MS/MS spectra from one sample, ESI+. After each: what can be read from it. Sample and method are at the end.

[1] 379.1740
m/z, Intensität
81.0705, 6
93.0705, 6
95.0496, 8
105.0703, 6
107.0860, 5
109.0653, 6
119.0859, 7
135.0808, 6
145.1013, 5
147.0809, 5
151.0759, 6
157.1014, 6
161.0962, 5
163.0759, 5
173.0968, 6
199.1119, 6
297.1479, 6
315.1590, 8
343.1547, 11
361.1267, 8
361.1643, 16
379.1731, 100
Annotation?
Precursor loses H2O to 361.1643, 2 H2O to 343.1547, CH2O2 + H2O to 315.1590, C6H12O6 to 199.1119. By mass alone: 157.1014 C12H13+, 151.0759 C9H11O2+, 119.0859 C9H11+, 109.0653 C7H9O+, 107.0860 C8H11+, 105.0703 C8H9+, 95.0496 C6H7O+, 93.0705 C7H9+, 81.0705 C6H9+. Eluted at 324 s.

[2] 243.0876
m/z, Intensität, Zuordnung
95.0860, 1, 
109.1015, 2, 
119.0857, 1, C9H11+
137.0962, 1, 
142.1226, 3, 
147.0804, 1, C10H11O+ loss of C2N4O
156.1382, 2, 
159.1492, 3, 
161.0957, 1, 
165.0910, 1, 
172.0869, 17, C10H10N3+ loss of C2HNO2
173.1653, 1, 
174.1024, 2, 
179.1068, 1, 
197.1168, 1, 
198.0661, 2, C11H8N3O+ loss of CH3NO
200.0816, 3, C11H10N3O+ loss of HNCO
207.1021, 1, 
207.1393, 1, 
216.0768, 16, C11H10N3O2+ loss of HCN
218.0926, 1, 
243.0875, 100, precursor
Identity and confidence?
Likely lumichrome, Cc1cc2nc3[nH]c(=O)[nH]c(=O)c3nc2cc1C (C12H10N4O2, [M+H]+). (p = 0.75). Eluted at 316 s.
Chance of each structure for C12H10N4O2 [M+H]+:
lumichrome, Cc1cc2nc3[nH]c(=O)[nH]c(=O)c3nc2cc1C, p=0.75
8,9-dimethyl-1H-pyrimido[5,4-c]cinnoline-2,4-dione, Cc1cc2nnc3c(=O)[nH]c(=O)[nH]c3c2cc1C, p=0.05
something else, p=0.20

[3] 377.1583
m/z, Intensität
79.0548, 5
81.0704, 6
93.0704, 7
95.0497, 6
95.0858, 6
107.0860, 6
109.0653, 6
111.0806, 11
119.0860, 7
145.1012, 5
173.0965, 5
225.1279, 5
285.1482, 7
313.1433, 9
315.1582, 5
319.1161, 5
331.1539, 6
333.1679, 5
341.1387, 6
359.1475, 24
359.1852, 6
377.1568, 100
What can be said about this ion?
Precursor loses H2O to 359.1475, 2 H2O to 341.1387, CH2O2 to 331.1539, CH2O2 + H2O to 313.1433. By mass alone: 119.0860 C9H11+, 111.0806 C7H11O+, 109.0653 C7H9O+, 107.0860 C8H11+, 95.0858 C7H11+, 95.0497 C6H7O+, 93.0704 C7H9+, 81.0704 C6H9+, 79.0548 C6H7+. Ranked ion formulas (unconfirmed): C19H22N4NaO3+ (score 0.10, explains 95%). Eluted at 324 s.

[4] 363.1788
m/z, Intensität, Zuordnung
81.0705, 5, C6H9+
93.0705, 5, C7H9+
95.0497, 5, C6H7O+
109.0652, 5, C7H9O+
113.0603, 4, C6H9O2+
145.1013, 4, 
147.0805, 4, C10H11O+
157.1014, 5, C12H13+
161.0962, 4, C11H13O+
173.0962, 4, C12H13O+
281.1547, 5, C19H21O2+ loss of CH6O4
285.1493, 4, C18H21O3+ loss of C2H6O3
289.1086, 4, 
299.1280, 6, C18H19O4+ loss of C2H8O2
299.1641, 6, C19H23O3+ loss of CH2O2 + H2O
301.1420, 5, 
301.1795, 4, C19H25O3+ loss of CH2O3
317.1396, 5, C18H21O5+ loss of C2H6O
327.1602, 7, C20H23O4+ loss of 2 H2O
345.1325, 10, 
345.1696, 14, C20H25O5+ loss of H2O
363.1797, 100, precursor
What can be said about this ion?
Best ion formula, uncertain: C20H27O6+. (p = 0.60). Eluted at 316 s.

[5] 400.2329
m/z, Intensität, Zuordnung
125.0599, 14, C7H9O2+
145.1010, 3, 
157.1013, 6, C12H13+
163.1117, 26, C11H15O+
173.1324, 4, 
181.1223, 100, C11H17O2+
203.1070, 5, C13H15O2+
209.0809, 5, C11H13O4+
283.1685, 5, 
301.1794, 4, 
311.1642, 6, C20H23O3+ loss of H11NO4
319.1539, 4, 
329.1744, 8, C20H25O4+ loss of H9NO3
347.1483, 3, 
347.1853, 8, C20H27O5+ loss of 2 H2O + NH3
365.1589, 4, 
What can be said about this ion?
Best ion formula, uncertain: C20H34NO7+. A better scan would help confirm this. (p = 0.73). Eluted at 319 s.

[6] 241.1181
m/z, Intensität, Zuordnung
95.0860, 29, C7H11+
107.0859, 71, C8H11+
109.1015, 23, C8H13+
119.0858, 30, C9H11+
121.1013, 28, 
123.0807, 29, 
125.0962, 53, C8H13O+
137.0961, 70, C9H13O+
145.1012, 18, 
149.0708, 22, C8H9N2O+ loss of C3H8O3
151.0865, 27, C8H11N2O+ loss of C3H6O3
155.1066, 34, C9H15O2+ loss of C2H2N2O2
159.1168, 28, 
163.0868, 46, C9H11N2O+ loss of C2H6O3
163.1116, 52, 
165.0910, 23, C10H13O2+ loss of CH4N2O2
177.1274, 28, 
181.1221, 37, 
205.1223, 53, 
208.0842, 28, C10H12N2O3+•
223.1070, 100, C11H15N2O3+ loss of H2O
223.1319, 55, 
What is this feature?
C11H17N2O4+; most likely C11H16N2O4 as [M+H]+. No structure assigned. (p = 0.80). Eluted at 317 s.

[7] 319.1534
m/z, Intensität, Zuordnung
81.0704, 9, C6H9+
91.0548, 9, C7H7+
93.0703, 10, C7H9+
95.0860, 9, C7H11+
105.0703, 10, C8H9+
107.0859, 9, C8H11+
109.0651, 9, C7H9O+
109.1015, 10, C8H13+
119.0858, 9, C9H11+
131.0854, 9, 
136.0758, 11, 
145.1015, 9, 
157.1012, 10, C12H13+
171.1167, 11, C13H15+
173.0963, 11, C12H13O+
241.1224, 9, C16H17O2+ loss of C2H6O3
259.1316, 21, 
273.1494, 12, C17H21O3+ loss of CH2O2
275.1252, 45, 
301.1125, 29, 
301.1458, 13, 
319.1530, 100, precursor
Annotation?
C18H23O5+; most likely C18H22O5 as [M+H]+. No structure assigned. (p = 0.81). Eluted at 314 s.

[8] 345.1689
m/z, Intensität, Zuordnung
81.0704, 13, C6H9+
93.0704, 14, C7H9+
97.0652, 14, C6H9O+
105.0704, 16, C8H9+
107.0860, 17, C8H11+
109.0651, 14, C7H9O+
119.0861, 13, C9H11+
133.1013, 13, 
149.0600, 14, C9H9O2+
161.0958, 24, C11H13O+
173.0959, 43, C12H13O+
191.0704, 13, C11H11O3+
201.0917, 14, C13H13O2+
273.1686, 26, 
281.1540, 17, C19H21O2+ loss of CH2O2 + H2O
285.1475, 23, 
299.1647, 23, C19H23O3+ loss of CH2O2
309.1489, 13, C20H21O3+ loss of 2 H2O
310.1368, 17, 
327.0775, 23, 
327.1571, 46, 
345.1714, 100, precursor
Best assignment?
Ion formula C20H25O5+; adduct and structure open. (p = 1.00). Eluted at 322 s.

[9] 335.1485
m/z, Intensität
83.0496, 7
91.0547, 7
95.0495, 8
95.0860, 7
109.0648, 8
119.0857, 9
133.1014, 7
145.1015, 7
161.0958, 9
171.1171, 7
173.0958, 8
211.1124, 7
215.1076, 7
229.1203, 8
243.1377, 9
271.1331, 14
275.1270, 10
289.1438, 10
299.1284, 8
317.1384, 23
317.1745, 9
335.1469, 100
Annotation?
Precursor loses H2O to 317.1384, CH2O2 to 289.1438, C2H4O2 to 275.1270, CH2O2 + H2O to 271.1331. By mass alone: 171.1171 C13H15+, 119.0857 C9H11+, 109.0648 C7H9O+, 95.0860 C7H11+, 95.0495 C6H7O+, 91.0547 C7H7+, 83.0496 C5H7O+. Often a marker: 91.0547 (benzyl or tropylium); isomers are possible. Eluted at 315 s.

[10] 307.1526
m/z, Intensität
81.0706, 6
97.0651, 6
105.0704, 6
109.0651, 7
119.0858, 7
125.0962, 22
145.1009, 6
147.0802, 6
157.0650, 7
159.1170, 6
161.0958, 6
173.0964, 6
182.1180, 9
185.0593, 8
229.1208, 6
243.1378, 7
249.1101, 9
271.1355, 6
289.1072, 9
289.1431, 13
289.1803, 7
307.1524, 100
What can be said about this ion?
Precursor loses H2O to 289.1431, CH2O2 + H2O to 243.1378, C6H10O4 to 161.0958. By mass alone: 159.1170 C12H15+, 125.0962 C8H13O+, 119.0858 C9H11+, 109.0651 C7H9O+, 105.0704 C8H9+, 97.0651 C6H9O+, 81.0706 C6H9+. Eluted at 318 s.

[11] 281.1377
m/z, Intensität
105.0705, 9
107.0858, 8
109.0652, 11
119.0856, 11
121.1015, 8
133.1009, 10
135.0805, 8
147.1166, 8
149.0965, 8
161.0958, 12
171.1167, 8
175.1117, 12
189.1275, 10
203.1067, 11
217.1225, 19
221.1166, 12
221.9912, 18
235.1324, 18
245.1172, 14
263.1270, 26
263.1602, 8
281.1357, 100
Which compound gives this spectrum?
Precursor loses H2O to 263.1270, 2 H2O to 245.1172, CH2O2 to 235.1324, CH2O2 + H2O to 217.1225. By mass alone: 171.1167 C13H15+, 149.0965 C10H13O+, 147.1166 C11H15+, 119.0856 C9H11+, 109.0652 C7H9O+, 107.0858 C8H11+, 105.0705 C8H9+. Eluted at 320 s.

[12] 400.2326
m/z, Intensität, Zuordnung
101.0601, 38, C5H9O2+
129.0546, 36, C6H9O3+
157.1012, 90, C12H13+
163.1117, 64, C11H15O+
173.1328, 52, C13H17+
181.0865, 39, C10H13O3+
181.1222, 85, C11H17O2+
203.1067, 54, C13H15O2+
209.0802, 66, C11H13O4+
269.1544, 42, C18H21O2+
283.1693, 70, C19H23O2+
287.1641, 30, C18H23O3+
293.1538, 30, 
301.1434, 37, C18H21O4+ loss of C2H13NO3
301.1799, 57, C19H25O3+ loss of CH9NO4
311.1639, 80, C20H23O3+ loss of H11NO4
319.1540, 57, C18H23O5+ loss of C2H11NO2
329.1747, 100, C20H25O4+ loss of H9NO3
347.1487, 44, 
347.1856, 57, C20H27O5+ loss of 2 H2O + NH3
365.1189, 35, 
365.1613, 59, 
What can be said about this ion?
C20H34NO7+; most likely C20H30O7 as [M+NH4]+. No structure assigned. A better scan would help confirm this. (p = 0.76). Eluted at 313 s.

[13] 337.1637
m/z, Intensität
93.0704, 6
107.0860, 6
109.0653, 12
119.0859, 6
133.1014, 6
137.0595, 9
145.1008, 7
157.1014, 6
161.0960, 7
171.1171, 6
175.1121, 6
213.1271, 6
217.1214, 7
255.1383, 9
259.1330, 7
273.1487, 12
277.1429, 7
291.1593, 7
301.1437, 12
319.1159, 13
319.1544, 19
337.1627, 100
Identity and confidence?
Precursor loses H2O to 319.1544, 2 H2O to 301.1437, C2H4O2 to 277.1429, CH2O2 + H2O to 273.1487. By mass alone: 171.1171 C13H15+, 157.1014 C12H13+, 119.0859 C9H11+, 109.0653 C7H9O+, 107.0860 C8H11+, 93.0704 C7H9+. Eluted at 320 s.

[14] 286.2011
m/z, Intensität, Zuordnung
95.0496, 15, C6H7O+
107.0859, 24, C8H11+
111.0446, 12, C6H7O2+
123.0804, 21, 
125.0598, 25, C7H9O2+
137.0960, 34, C9H13O+
155.1062, 21, C9H15O2+
163.1123, 19, 
165.0908, 21, 
177.0907, 15, 
181.1226, 14, C11H17O2+
187.1116, 15, C13H15O+ loss of C2H13NO3
191.1069, 18, C12H15O2+ loss of C3H13NO2
193.0862, 13, 
205.1221, 51, C13H17O2+ loss of C2H11NO2
209.1165, 22, 
223.1327, 45, C13H19O3+ loss of C2H9NO
233.1172, 40, 
241.1431, 56, C13H21O4+ loss of C2H7N
245.0714, 12, 
251.1278, 100, 
269.1382, 62, 
Best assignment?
Best ion formula, uncertain: C15H28NO4+. (p = 0.59). Eluted at 315 s.

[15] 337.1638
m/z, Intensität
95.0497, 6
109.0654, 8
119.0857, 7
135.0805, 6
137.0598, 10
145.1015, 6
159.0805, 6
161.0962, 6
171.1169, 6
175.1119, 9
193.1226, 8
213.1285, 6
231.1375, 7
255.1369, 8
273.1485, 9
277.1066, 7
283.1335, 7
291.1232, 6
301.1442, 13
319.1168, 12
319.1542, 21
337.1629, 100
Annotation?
Precursor loses H2O to 319.1542, 2 H2O to 301.1442, CH2O2 + H2O to 273.1485, C6H10O5 to 175.1119. By mass alone: 171.1169 C13H15+, 119.0857 C9H11+, 109.0654 C7H9O+, 95.0497 C6H7O+. Eluted at 314 s.

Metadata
Source given for the study: environmental samples
Acquired on: Q Exactive
Run details: material: seawater dissolved organic matter; method: IODA acquisition, positive mode
Data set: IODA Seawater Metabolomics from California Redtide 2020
